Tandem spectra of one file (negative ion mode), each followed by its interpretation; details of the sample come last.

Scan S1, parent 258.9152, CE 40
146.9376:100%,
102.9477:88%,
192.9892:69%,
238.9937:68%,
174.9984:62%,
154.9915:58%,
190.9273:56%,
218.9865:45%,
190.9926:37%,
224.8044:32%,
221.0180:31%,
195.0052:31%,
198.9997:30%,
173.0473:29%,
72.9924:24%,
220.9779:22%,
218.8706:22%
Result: Reads as inorganic or metal-containing ion. This scan alone may not settle the call. The spectrum may be mixed. It comes off at 456 s.

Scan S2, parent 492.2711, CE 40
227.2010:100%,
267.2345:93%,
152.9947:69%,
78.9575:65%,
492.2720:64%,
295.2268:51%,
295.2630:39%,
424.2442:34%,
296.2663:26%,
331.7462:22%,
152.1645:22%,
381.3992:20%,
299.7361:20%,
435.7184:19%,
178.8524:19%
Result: Probably PE 18:1, C23H44NO8P, as [M-H]-. This scan alone may not settle the call. The spectrum may be mixed. It comes off at 457 s.
Annotated peaks: 78.9575 = O3P-; 152.9947 = C3H6O5P-; 227.2010 = C14H27O2-; 295.2268 = C18H31O3-; 295.2630 = C19H35O2-; 424.2442 = C19H39NO7P-; 492.2720 = precursor

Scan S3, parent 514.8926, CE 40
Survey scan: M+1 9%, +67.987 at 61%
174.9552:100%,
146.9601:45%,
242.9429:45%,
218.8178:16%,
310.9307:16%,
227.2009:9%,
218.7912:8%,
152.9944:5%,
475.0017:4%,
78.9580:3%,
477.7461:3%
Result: Reads as inorganic or metal-containing ion. This scan alone may not settle the call. It comes off at 458 s.

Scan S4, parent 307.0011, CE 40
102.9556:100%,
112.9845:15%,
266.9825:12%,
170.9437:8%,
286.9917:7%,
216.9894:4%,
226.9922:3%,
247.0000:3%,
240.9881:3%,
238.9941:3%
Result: Reads as inorganic or metal-containing ion. The spectrum may be mixed. It comes off at 459 s.

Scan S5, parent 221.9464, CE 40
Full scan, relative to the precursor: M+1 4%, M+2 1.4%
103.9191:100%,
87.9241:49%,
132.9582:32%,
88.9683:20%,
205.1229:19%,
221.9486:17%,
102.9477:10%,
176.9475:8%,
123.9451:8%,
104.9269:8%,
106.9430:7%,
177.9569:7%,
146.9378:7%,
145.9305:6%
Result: Reads as inorganic or metal-containing ion. It comes off at 459 s.

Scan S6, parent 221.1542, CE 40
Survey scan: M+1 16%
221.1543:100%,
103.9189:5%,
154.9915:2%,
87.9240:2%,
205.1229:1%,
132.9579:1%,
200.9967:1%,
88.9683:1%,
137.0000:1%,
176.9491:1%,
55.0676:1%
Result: Ion C14H21O2-, likely [M-H]- of C14H22O2; structure open. It comes off at 459 s.

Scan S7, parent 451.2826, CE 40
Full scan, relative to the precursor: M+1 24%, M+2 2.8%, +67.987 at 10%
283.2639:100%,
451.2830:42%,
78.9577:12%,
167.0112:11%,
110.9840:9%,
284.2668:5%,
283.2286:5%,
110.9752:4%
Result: [M-H]- of C22H45O7P; probably CCCCCCCCCCCCCCCCCC(=O)OCC(O)COP(=O)(O)OC or a near isomer. Likely class: Glycerophospholipids. It comes off at 460 s.
Annotated peaks: 78.9577 = O3P-; 110.9840 = CH4O4P-; 283.2286 = C17H31O3-; 283.2639 = C18H35O2-; 451.2830 = precursor
Ranked candidates for C22H45O7P [M-H]-: 0.71 CCCCCCCCCCCCCCCCCC(=O)OCC(O)COP(=O)(O)OC; 0.03 CCCCCCCCCCCCCCCCCC(=O)OC(CO)COP(=O)(O)OC (in silico); 0.26 none of these

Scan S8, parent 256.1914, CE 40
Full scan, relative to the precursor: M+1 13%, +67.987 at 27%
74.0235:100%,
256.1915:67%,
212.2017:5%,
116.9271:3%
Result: [M-H]- of C14H27NO3; probably N-Lauroylglycine, CCCCCCCCCCCC(=O)NCC(=O)O or a near isomer. Likely class: Carboxylic acids and derivatives. It comes off at 460 s.
Annotated peaks: 74.0235 = C2H4NO2-; 212.2017 = C13H26NO-; 256.1915 = precursor
Ranked candidates for C14H27NO3 [M-H]-: 0.83 N-Lauroylglycine, CCCCCCCCCCCC(=O)NCC(=O)O; 0.17 none of these

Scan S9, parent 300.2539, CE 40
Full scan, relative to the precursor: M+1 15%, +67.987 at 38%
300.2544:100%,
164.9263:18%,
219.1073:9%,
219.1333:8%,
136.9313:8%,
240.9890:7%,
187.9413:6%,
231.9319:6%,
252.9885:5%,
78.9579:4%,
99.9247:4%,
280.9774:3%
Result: Best ion formula, uncertain: C17H34NO3-. This scan alone may not settle the call. It comes off at 461 s.

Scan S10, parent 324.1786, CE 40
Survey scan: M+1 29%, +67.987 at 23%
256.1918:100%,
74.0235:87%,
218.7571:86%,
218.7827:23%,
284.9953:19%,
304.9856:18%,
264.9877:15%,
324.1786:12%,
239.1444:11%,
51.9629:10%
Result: Tentatively N-Lauroylglycine, CCCCCCCCCCCC(=O)NCC(=O)O or a related isomer (C14H27NO3, [M-H+HCOONa]-). This ion alone may not settle the call. It comes off at 461 s.
Annotated peaks: 74.0235 = C2H4NO2-; 256.1918 = C14H26NO3-; 324.1786 = precursor

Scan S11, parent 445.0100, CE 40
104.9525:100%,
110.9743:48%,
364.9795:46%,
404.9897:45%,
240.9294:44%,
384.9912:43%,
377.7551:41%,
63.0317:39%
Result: Reads as inorganic or metal-containing ion. The spectrum may be mixed. It comes off at 461 s.

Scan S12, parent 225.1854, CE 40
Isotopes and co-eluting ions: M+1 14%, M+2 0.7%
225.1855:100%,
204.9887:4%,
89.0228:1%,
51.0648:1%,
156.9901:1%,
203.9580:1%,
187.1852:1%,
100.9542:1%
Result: Best ion formula, uncertain: C14H25O2-. This scan alone may not settle the call. It comes off at 461 s.

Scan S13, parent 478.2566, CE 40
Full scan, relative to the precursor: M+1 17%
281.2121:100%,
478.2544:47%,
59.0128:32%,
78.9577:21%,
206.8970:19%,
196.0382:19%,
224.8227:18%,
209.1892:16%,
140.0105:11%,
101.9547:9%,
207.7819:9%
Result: Probably PE 17:1, C22H42NO8P, as [M-H]-. It comes off at 463 s.
Annotated peaks: 59.0128 = C2H3O2-; 78.9577 = O3P-; 140.0105 = C2H7NO4P-; 209.1892 = C14H25O-; 281.2121 = C17H29O3-; 478.2544 = precursor

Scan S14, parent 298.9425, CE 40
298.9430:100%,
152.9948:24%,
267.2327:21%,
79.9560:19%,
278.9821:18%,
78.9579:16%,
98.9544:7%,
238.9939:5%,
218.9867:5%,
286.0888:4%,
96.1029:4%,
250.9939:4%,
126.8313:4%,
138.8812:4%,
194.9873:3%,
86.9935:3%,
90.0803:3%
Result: Reads as inorganic or metal-containing ion. This scan alone may not settle the call. The spectrum may be mixed. It comes off at 464 s.

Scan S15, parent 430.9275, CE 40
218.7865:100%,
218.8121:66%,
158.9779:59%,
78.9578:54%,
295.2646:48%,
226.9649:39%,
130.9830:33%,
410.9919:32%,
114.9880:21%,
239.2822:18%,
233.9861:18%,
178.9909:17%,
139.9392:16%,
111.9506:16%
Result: Reads as inorganic or metal-containing ion. The spectrum may be mixed. It comes off at 464 s.

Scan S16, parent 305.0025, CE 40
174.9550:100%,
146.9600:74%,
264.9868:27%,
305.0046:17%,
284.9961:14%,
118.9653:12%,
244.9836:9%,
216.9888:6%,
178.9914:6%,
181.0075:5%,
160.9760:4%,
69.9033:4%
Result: Reads as inorganic or metal-containing ion. The spectrum may be mixed. It comes off at 464 s.

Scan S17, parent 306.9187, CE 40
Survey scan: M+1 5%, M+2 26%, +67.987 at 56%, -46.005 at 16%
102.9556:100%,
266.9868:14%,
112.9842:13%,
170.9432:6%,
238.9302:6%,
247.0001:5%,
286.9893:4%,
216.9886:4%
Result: Reads as inorganic or metal-containing ion. It comes off at 464 s.

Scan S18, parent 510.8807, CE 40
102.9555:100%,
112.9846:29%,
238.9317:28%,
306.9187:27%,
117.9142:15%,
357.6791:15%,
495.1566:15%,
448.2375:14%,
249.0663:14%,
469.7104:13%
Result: Reads as inorganic or metal-containing ion. The spectrum may be mixed. It comes off at 465 s.

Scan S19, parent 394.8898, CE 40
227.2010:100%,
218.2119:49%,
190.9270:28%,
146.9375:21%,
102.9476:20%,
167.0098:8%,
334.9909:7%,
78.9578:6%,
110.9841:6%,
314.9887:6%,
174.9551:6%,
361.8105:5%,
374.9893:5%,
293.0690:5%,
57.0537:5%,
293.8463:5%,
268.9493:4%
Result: Reads as inorganic or metal-containing ion. This scan alone may not settle the call. The spectrum may be mixed. It comes off at 465 s.

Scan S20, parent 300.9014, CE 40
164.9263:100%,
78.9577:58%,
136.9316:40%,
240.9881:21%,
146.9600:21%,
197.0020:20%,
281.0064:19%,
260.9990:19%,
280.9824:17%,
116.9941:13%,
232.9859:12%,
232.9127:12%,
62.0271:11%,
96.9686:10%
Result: Reads as inorganic or metal-containing ion. The spectrum may be mixed. It comes off at 465 s.

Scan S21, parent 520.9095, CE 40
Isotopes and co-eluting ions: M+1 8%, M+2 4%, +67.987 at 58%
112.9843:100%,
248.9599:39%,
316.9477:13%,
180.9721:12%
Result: Reads as inorganic or metal-containing ion. It comes off at 466 s.

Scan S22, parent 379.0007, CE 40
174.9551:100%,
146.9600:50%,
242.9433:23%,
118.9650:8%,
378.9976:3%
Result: Reads as inorganic or metal-containing ion. The spectrum may be mixed. It comes off at 466 s.

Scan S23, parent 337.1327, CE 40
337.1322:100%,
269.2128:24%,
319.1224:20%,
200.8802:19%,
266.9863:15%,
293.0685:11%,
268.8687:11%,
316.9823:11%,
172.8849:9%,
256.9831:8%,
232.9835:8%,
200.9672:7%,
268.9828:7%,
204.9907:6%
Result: Composition C15H27ClO4P-; not identified further. This ion alone may not settle the call. The spectrum may be mixed. It comes off at 467 s.

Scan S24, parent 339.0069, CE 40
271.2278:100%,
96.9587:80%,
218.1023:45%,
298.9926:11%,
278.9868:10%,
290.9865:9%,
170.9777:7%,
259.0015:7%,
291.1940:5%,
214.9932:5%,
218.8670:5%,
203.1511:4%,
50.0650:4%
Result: Reads as inorganic or metal-containing ion. This scan alone may not settle the call. The spectrum may be mixed. It comes off at 467 s.

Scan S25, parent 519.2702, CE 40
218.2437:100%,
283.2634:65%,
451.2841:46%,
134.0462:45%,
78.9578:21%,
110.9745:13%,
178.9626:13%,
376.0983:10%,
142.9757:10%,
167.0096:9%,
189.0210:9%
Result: Best ion formula, uncertain: C23H45NaO9P-. This ion alone may not settle the call. Much of the strong signal is not assigned to this ion. The spectrum may be mixed. It comes off at 467 s.

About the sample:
Sample origin: Edwardsiella tarda
Instrument: Agilent 6470A
Medium: M9 minimal medium
Material: Bacterial cells
Strain: ATCC 15947
Time: 5 h
Treatment: exogenous L-arginine
Sample metadata: sample source: Wild-type
Data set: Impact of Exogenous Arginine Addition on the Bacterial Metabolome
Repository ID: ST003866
